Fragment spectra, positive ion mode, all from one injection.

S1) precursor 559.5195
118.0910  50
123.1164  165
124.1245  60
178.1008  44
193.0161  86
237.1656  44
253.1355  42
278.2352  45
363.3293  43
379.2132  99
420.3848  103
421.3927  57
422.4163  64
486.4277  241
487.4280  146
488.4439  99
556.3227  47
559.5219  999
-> Formula candidates: C36H67N2O2+ (54% of fragment height). If right, neutral C36H66N2O2, [M+H]+. If C36H67N2O2+: main product ions: 488.4439 C32H58NO2+, 487.4280 C31H55N2O2+, 486.4277 C32H56NO2+, 420.3848 C27H50NO2+, 123.1164 C9H15+. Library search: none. It comes off at 478 s.

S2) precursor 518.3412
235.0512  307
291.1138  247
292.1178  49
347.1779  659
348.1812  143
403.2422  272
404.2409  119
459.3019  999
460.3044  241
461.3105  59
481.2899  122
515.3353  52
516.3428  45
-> Best ion formula, uncertain: C30H49NO4P+. It comes off at 498 s.
Annotated peaks: 235.0512 C12H12O3P+ | 291.1138 C16H20O3P+ | 347.1779 C20H28O3P+ | 459.3019 C28H44O3P+ loss of C2H5NO

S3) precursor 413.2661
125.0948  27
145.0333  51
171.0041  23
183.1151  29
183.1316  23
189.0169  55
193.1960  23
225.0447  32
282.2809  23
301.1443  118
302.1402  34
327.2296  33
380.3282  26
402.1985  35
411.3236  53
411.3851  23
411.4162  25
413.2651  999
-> Composition C24H38NaO4+; not identified further. It comes off at 493 s.

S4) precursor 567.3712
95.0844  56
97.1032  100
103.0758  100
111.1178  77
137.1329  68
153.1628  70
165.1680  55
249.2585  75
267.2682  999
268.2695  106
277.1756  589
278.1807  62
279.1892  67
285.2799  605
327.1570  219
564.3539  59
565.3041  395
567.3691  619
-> Low-mass fragments fit 153.1628 C11H21+, 137.1329 C10H17+, 111.1178 C8H15+, 103.0758 C5H11O2+. Formula: undetermined. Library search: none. It comes off at 485 s.

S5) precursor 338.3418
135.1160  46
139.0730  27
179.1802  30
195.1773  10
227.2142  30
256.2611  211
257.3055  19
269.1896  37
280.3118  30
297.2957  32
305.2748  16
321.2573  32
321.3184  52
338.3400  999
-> Composition C22H44NO+; not identified further. A better scan would help confirm this. It comes off at 489 s.

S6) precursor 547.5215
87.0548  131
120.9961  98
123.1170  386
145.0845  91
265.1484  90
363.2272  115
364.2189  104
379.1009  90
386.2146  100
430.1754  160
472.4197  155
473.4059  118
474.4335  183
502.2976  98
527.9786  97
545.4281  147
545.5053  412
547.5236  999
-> Best ion formula, uncertain: C35H67N2O2+. A better scan would help confirm this. It comes off at 497 s.

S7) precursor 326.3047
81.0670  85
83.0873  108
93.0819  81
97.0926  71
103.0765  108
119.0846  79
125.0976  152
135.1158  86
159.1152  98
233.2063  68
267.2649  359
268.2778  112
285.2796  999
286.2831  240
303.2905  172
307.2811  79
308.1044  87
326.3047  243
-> Best ion formula, uncertain: C20H40NO2+. It comes off at 488 s.

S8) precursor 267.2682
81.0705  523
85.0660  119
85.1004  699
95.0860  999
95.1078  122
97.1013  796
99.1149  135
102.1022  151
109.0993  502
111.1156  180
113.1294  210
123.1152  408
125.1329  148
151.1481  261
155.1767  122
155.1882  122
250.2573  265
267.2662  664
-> Ion C18H35O+, likely [M+H]+ of C18H34O; structure open. It comes off at 485 s.
Annotated peaks: 81.0705 C6H9+ | 85.1004 C6H13+ | 95.0860 C7H11+ | 97.1013 C7H13+ | 125.1329 C9H17+ | 151.1481 C11H19+ | 267.2662 C18H35O+ (precursor)

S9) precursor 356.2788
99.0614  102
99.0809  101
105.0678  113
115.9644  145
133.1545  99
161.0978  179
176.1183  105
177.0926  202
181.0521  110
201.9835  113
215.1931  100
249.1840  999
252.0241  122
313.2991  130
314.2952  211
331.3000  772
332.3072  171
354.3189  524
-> Best ion formula, uncertain: C20H38NO4+. Much of the strong signal is not assigned to this ion. It comes off at 470 s.

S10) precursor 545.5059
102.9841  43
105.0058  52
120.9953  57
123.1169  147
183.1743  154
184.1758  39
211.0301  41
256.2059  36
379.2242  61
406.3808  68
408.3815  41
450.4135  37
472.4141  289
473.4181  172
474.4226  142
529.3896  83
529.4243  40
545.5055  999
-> Low-mass fragments fit 123.1169 C9H15+. Formula: undetermined. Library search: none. It comes off at 481 s.

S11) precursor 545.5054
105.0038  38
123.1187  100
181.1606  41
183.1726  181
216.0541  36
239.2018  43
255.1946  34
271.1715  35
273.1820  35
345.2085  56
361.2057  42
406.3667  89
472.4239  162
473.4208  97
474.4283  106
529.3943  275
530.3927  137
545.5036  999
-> Formula: undetermined. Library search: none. It comes off at 479 s.

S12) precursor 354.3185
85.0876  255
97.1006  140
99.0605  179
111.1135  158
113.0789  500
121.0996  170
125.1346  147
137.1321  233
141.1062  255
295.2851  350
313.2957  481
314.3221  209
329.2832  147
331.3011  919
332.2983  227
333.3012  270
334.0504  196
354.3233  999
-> Low-mass fragments fit 137.1321 C10H17+, 97.1006 C7H13+. Formula: undetermined. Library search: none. It comes off at 481 s.

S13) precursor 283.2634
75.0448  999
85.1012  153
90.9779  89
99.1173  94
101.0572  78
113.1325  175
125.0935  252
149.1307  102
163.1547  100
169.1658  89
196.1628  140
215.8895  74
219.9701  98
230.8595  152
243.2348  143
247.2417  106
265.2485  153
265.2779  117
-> Ion C18H35O2+, likely [M+H]+ of C18H34O2; structure open. It comes off at 472 s.
Annotated peaks: 75.0448 C3H7O2+ | 85.1012 C6H13+ | 99.1173 C7H15+ | 113.1325 C8H17+ | 247.2417 C18H31+ loss of 2 H2O

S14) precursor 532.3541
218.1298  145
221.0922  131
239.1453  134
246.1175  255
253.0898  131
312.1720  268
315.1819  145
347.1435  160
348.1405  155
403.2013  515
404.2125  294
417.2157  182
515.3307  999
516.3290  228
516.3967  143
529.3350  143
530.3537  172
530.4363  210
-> Best ion formula, uncertain: C31H51NO4P+. Another ion of the same compound would help confirm this. It comes off at 484 s.
Annotated peaks: 221.0922 C9H18O4P+ | 312.1720 C16H27NO3P+ | 403.2013 C23H32O4P+ | 404.2125 C23H33O4P+• | 417.2157 C24H34O4P+ | 515.3307 C31H48O4P+ loss of NH3

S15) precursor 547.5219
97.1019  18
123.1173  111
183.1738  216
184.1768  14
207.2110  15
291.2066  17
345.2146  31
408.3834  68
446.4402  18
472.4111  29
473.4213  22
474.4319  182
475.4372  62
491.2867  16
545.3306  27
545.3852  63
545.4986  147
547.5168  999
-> Best ion formula, uncertain: C35H67N2O2+. It comes off at 485 s.
Annotated peaks: 97.1019 C7H13+ | 123.1173 C9H15+ | 183.1738 C12H23O+ | 207.2110 C15H27+ | 408.3834 C26H50NO2+ | 474.4319 C31H56NO2+ loss of C4H11N | 547.5168 C35H67N2O2+ (precursor)
Possible structures for C35H66N2O2 [M+H]+ (probability): 11% CCCCCCCCCCCCCCCCCCCCCCC1CC(=O)N(C2CC(C)(C)NC(C)(C)C2)C1=O (in silico) | 5% CCCCCCCCCCCCCCCCCCC(C)CC1C(=O)N(C2CC(C)(C)NC(C)(C)C2)C(=O)C1C | 5% CCCCCCCCCCCCCCCCC(C)C(C)CC1C(=O)N(C2CC(C)(C)NC(C)(C)C2)C(=O)C1C | 79% none of these

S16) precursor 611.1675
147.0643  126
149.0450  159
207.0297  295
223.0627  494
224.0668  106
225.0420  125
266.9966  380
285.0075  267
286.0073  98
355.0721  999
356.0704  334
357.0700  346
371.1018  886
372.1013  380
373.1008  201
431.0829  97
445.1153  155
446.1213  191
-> Reads as siloxane background ion. It comes off at 481 s.

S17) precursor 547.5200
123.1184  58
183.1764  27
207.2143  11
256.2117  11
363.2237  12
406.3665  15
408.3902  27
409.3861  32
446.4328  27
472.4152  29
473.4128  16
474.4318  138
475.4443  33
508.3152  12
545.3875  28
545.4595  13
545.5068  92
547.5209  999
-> Best ion formula, uncertain: C35H67N2O2+. A better scan would help confirm this. It comes off at 486 s.

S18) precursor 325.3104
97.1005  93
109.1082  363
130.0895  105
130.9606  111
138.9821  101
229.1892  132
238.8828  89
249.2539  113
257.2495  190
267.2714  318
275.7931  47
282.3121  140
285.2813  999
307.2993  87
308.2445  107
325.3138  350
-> Best ion formula, uncertain: C21H41O2+. It comes off at 489 s.

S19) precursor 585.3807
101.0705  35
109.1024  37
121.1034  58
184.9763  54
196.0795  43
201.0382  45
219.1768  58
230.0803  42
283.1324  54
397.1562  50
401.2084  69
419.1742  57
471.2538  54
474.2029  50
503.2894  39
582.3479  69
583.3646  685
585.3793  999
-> Best ion formula, uncertain: C33H54NaO7+. Another ion of the same compound would help confirm this. It comes off at 489 s.

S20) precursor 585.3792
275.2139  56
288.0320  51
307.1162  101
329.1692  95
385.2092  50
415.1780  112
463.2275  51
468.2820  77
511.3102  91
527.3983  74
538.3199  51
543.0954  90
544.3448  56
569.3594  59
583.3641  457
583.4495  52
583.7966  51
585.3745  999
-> Best ion formula, uncertain: C30H58NaO7S+. Another ion of the same compound would help confirm this. It comes off at 480 s.

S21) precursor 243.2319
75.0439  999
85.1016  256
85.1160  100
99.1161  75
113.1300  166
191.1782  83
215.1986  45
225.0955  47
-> Ion C15H31O2+, likely [M+H]+ of C15H30O2; structure open. It comes off at 473 s.
Annotated peaks: 75.0439 C3H7O2+ | 85.1016 C6H13+ | 99.1161 C7H15+ | 191.1782 C14H23+ loss of CH8O2
Possible structures for C15H30O2 [M+H]+ (probability): 22% Dodecyl propionate, CCCCCCCCCCCCOC(=O)CC | 3% 10-methylundecyl propanoate, CCC(=O)OCCCCCCCCCC(C)C | 75% none of these

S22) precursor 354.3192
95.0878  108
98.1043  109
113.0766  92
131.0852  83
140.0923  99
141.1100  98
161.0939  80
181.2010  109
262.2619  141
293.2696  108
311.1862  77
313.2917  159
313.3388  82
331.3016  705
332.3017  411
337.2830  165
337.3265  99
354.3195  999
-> Low-mass fragments fit 140.0923 C5H10N5+, 131.0852 C10H11+. Formula: undetermined. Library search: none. It comes off at 478 s.

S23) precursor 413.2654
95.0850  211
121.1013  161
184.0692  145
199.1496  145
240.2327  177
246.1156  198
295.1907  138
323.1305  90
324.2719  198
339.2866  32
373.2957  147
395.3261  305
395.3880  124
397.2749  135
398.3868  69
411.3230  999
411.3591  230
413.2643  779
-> Composition C24H38NaO4+; not identified further. A better scan would help confirm this. Much of the strong signal is not assigned to this ion. It comes off at 495 s.

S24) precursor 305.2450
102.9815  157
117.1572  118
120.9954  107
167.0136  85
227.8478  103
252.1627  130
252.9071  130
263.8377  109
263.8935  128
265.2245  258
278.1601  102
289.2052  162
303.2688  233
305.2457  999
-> Composition C18H34NaO2+; not identified further. Another ion of the same compound would help confirm this. Much of the strong signal is not assigned to this ion. It comes off at 472 s.

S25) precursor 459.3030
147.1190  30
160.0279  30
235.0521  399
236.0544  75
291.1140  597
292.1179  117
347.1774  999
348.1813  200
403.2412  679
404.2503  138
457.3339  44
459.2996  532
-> Ion C28H44O3P+, likely [M+H]+ of C28H43O3P; structure open. Class: Benzene and substituted derivatives. It comes off at 499 s.
Annotated peaks: 235.0521 C12H12O3P+ | 291.1140 C16H20O3P+ | 347.1774 C20H28O3P+ | 403.2412 C24H36O3P+ loss of C4H8 | 459.2996 C28H44O3P+ (precursor)
Possible structures for C28H43O3P [M+H]+ (probability): 49% bis(2,4-ditert-butylphenyl) hydrogen phosphite, CC(C)(C)c1ccc(OP(O)Oc2ccc(C(C)(C)C)cc2C(C)(C)C)c(C(C)(C)C)c1 | 3% bis(3,5-ditert-butylphenyl) hydrogen phosphite, CC(C)(C)c1cc(OP(O)Oc2cc(C(C)(C)C)cc(C(C)(C)C)c2)cc(C(C)(C)C)c1 | 3% bis(3,4-ditert-butylphenyl) hydrogen phosphite, CC(C)(C)c1ccc(OP(O)Oc2ccc(C(C)(C)C)c(C(C)(C)C)c2)cc1C(C)(C)C | 45% none of these

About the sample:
Source: Homo sapiens
MS platform: maXis
Run details: material: saliva; clinical group: healthy, caries free; method: C18 reverse phase, ESI positive, maXis; dentition stage: Mixed; extract: methanol-water (4:1)
Project: Children Saliva
Tags: Saliva Childhood Caries Health
